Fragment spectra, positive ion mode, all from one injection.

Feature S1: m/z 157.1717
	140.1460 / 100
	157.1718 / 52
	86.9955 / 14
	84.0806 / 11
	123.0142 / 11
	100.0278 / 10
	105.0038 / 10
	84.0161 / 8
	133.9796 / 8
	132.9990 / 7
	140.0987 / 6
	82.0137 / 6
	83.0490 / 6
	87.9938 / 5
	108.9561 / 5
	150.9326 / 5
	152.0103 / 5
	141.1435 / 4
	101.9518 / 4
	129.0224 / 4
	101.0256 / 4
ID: Composition C9H21N2+; not identified further. A better scan would help confirm this. Eluted at 0.3 min.

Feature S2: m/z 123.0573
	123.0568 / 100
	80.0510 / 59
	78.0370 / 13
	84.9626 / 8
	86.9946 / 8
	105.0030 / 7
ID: Losses from the precursor: HNCO to 80.0510. Low-mass fragments fit 80.0510 C5H6N+. Eluted at 0.3 min.

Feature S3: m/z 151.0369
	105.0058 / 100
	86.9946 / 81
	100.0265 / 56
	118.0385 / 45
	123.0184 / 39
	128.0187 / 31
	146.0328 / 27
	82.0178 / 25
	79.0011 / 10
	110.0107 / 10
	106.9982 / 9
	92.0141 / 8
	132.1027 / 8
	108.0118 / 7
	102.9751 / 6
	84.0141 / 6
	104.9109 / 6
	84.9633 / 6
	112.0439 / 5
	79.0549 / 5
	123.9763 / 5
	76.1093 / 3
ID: Likely magnesium adduct ion: MgC5H7N2O2+. Eluted at 0.3 min.

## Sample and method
Mass spectrometer: maXis
Run details: run type: blank
Title: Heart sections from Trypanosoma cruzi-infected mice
